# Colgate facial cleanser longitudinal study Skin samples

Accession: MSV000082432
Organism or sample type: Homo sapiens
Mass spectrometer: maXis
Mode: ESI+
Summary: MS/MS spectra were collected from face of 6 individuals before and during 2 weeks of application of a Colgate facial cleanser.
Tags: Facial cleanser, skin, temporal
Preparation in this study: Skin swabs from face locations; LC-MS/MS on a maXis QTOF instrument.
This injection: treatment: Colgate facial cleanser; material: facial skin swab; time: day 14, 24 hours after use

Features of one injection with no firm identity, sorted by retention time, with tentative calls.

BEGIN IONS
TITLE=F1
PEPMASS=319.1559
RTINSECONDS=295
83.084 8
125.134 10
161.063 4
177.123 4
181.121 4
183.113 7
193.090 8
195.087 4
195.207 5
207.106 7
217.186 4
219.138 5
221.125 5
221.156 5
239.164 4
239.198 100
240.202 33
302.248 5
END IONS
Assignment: Neutral losses: SO3 to 239.198. Low-mass fragments fit 83.084 C6H11+.

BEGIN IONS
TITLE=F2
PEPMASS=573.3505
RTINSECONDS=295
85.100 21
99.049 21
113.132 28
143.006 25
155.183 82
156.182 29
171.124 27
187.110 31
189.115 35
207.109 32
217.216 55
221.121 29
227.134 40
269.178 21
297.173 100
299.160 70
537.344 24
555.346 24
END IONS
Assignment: Low-mass fragments fit 113.132 C8H17+, 85.100 C6H13+.

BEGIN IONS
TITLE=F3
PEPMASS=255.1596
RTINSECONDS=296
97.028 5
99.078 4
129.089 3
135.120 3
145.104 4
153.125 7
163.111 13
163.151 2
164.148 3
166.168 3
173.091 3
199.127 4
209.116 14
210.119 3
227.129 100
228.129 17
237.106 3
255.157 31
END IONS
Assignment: Tentative composition C14H23O4+. A better scan would help confirm this. Estimated probability 0.80.
Ranked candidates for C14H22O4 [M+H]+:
ethyl 2-hydroxy-4-oxo-6-pentylcyclohex-2-ene-1-carboxylate, CCCCCC1CC(=O)C=C(O)C1C(=O)OCC: 4%
CCOC(=O)CC1(C)CCC2C1C(=O)OC2(C)C: 3%
CCCC12CCC(O1)C(C)(C(=O)OCC)C(=O)C2: 3%
not listed: 90%
Peak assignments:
97.028: C5H5O2+
163.111: C11H15O+ loss of C3H8O3
209.116: C12H17O3+ loss of C2H6O
227.129: C12H19O4+ loss of C2H4
255.157: precursor

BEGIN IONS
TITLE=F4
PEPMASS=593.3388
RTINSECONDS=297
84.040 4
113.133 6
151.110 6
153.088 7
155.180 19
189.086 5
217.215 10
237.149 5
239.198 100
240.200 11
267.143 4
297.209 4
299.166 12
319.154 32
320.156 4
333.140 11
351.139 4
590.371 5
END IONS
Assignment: Tentative composition C26H57O10S2+. Another ion of the same compound would help confirm this. Much of the strong signal is not assigned to this ion.

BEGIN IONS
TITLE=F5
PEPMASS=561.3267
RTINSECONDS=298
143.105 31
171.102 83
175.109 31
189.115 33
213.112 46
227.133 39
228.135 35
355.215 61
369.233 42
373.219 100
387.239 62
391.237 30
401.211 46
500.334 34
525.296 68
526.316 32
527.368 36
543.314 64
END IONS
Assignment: Composition C28H49O11+; not identified further. A better scan would help confirm this.

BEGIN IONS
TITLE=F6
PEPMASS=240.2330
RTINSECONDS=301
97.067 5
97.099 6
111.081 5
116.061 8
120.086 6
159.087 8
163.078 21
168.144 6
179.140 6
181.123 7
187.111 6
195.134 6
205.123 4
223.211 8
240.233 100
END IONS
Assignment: Tentative composition C15H30NO+. Possibly formed in the source.

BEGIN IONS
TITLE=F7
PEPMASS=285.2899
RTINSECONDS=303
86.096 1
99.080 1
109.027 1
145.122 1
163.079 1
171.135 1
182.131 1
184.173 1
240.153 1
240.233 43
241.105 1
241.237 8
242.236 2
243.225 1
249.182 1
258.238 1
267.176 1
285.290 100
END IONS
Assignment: Likely N-[3-(Dimethylamino)propyl]dodecanamide, CCCCCCCCCCCC(=O)NCCCN(C)C or a close isomer (C17H36N2O, [M+H]+). A better scan would help confirm this. Estimated probability 0.73.
Ranked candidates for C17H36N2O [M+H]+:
N-[3-(Dimethylamino)propyl]dodecanamide, CCCCCCCCCCCC(=O)NCCCN(C)C: 73%
not listed: 27%
Peak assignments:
240.233: C15H30NO+ loss of C2H7N
285.290: precursor

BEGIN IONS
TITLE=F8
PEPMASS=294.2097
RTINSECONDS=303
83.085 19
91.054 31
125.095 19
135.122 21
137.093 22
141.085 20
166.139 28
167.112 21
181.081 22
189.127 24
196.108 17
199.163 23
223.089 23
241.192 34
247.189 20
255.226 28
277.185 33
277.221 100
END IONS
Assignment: Neutral losses: NH3 to 277.185. Low-mass fragments fit 91.054 C7H7+, 83.085 C6H11+. Possible markers: 91.054 (benzyl or tropylium).

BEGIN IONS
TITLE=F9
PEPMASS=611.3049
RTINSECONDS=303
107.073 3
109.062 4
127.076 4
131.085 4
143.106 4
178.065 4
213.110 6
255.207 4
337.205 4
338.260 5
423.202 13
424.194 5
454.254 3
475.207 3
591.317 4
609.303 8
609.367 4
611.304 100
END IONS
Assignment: Tentative composition C29H48NaO12+.
Peak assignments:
109.062: C5H10NaO+
127.076: C7H11O2+
131.085: C10H11+
143.106: C8H15O2+
213.110: C9H18NaO4+
611.304: precursor

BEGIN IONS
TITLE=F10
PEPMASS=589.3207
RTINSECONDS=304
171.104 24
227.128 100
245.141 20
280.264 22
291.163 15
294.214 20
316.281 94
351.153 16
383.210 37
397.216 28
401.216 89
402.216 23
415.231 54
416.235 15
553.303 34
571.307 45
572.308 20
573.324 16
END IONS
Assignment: Composition C29H49O12+; not identified further. A better scan would help confirm this.

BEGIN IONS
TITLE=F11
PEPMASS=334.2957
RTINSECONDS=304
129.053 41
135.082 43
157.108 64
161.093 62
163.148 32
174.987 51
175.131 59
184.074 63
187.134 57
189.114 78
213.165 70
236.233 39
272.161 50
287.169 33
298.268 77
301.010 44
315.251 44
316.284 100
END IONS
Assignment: Neutral losses: H2O to 316.284.

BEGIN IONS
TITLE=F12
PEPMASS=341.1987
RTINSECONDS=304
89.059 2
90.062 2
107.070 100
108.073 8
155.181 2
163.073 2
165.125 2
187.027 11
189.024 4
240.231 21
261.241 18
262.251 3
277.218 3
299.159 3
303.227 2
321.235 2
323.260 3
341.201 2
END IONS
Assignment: Tentatively 2-(2-undecoxyethoxy)ethyl hydrogen sulfate, CCCCCCCCCCCOCCOCCOS(=O)(=O)O or a related isomer (C15H32O6S, [M+H]+). Class: Organic sulfuric acids and derivatives. A better scan would help confirm this. Estimated probability 0.61.
Ranked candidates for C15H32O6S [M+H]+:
2-(2-undecoxyethoxy)ethyl hydrogen sulfate, CCCCCCCCCCCOCCOCCOS(=O)(=O)O: 61%
not listed: 39%
Peak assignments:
107.070: C4H11O3+
187.027: C4H11O6S+
261.241: C15H33O3+ loss of SO3
341.201: precursor

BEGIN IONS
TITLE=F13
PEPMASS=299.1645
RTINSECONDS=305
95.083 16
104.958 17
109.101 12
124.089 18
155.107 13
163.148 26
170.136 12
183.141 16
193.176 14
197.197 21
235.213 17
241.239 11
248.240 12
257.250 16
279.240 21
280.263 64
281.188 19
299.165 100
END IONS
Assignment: Tentative composition C19H23O3+. A better scan would help confirm this.

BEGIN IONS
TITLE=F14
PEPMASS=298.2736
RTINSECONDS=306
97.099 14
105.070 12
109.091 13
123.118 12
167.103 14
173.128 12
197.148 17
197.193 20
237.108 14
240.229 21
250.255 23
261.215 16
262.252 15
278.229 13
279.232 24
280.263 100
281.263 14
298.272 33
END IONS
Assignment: Ion C18H36NO2+, likely [M+H]+ of C18H35NO2; structure open. Much of the strong signal is not assigned to this ion.

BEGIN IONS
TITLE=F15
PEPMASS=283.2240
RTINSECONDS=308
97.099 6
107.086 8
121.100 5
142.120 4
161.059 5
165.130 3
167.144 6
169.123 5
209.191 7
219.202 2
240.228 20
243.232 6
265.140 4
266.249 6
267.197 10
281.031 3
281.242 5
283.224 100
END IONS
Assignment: Not annotated.

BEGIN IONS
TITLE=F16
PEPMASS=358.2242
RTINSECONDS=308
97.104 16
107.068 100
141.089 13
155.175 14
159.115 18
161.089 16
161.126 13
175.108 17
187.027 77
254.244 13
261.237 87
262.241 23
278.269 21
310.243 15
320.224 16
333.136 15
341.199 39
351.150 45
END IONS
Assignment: Composition C15H36NO6S+; not identified further. A better scan would help confirm this. Much of the strong signal is not assigned to this ion.

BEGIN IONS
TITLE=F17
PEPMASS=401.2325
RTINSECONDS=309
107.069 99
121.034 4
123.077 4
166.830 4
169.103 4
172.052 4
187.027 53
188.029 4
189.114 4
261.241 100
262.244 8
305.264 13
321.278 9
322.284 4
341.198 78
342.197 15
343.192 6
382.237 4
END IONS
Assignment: Tentative composition C24H33O5+. A better scan would help confirm this. Much of the strong signal is not assigned to this ion.

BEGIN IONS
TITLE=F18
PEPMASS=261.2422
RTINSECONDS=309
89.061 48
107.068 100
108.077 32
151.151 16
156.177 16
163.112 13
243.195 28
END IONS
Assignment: Ion C15H33O3+, likely [M+H]+ of C15H32O3; structure open. Much of the strong signal is not assigned to this ion.

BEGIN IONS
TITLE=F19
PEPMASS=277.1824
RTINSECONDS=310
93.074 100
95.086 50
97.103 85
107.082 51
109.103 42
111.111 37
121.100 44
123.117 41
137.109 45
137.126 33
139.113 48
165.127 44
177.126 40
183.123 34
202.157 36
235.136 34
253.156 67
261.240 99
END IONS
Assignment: Neutral losses: C3H6 to 235.136. Low-mass fragments fit 123.117 C9H15+, 97.103 C7H13+.

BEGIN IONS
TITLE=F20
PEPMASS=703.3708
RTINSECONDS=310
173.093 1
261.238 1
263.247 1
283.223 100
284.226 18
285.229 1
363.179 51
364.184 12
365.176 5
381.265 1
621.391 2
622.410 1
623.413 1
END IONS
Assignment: Tentative composition C30H64NaO12S2+. Estimated probability 0.86.
Peak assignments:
283.223: C15H32NaO3+

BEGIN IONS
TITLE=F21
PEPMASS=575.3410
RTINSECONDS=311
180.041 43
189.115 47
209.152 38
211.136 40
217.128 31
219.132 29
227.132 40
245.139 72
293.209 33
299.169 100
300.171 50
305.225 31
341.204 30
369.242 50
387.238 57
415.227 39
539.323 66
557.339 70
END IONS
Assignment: Composition C29H51O11+; not identified further. A better scan would help confirm this.

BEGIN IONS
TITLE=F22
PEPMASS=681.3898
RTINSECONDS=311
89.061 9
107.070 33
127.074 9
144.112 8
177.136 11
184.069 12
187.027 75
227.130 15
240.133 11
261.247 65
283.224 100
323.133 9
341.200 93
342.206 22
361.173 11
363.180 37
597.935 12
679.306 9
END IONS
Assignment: Tentative composition C30H65O12S2+. Another ion of the same compound would help confirm this. Estimated probability 0.82.
Peak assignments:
107.070: C4H11O3+
187.027: C4H11O6S+
341.200: C15H33O6S+
361.173: C13H29O11+

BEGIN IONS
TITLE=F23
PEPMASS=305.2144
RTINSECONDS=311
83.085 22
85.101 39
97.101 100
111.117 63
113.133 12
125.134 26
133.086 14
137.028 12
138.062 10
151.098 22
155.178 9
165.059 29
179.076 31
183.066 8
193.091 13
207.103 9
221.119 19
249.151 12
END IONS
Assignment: Tentative composition C16H33O3S+. A better scan would help confirm this. Estimated probability 0.78.
Ranked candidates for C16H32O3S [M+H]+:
hexadec-7-ene-1-sulfonic acid, CCCCCCCCC=CCCCCCCS(=O)(=O)O: 33%
not listed: 67%
Peak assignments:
83.085: C6H11+
85.101: C6H13+
97.101: C7H13+
111.117: C8H15+
113.133: C8H17+
165.059: C6H13O3S+
221.119: C10H21O3S+ loss of C6H12
249.151: C12H25O3S+ loss of C4H8

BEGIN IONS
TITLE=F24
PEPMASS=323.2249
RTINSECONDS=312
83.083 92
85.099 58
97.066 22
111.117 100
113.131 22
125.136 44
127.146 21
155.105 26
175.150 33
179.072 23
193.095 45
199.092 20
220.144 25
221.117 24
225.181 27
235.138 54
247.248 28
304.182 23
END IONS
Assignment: Low-mass fragments fit 113.131 C8H17+, 111.117 C8H15+, 97.066 C6H9O+.

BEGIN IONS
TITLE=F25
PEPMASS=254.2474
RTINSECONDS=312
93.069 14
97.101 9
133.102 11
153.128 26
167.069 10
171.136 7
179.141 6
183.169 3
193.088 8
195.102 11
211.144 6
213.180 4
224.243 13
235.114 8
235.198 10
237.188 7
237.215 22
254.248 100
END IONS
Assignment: Tentative composition C16H32NO+.
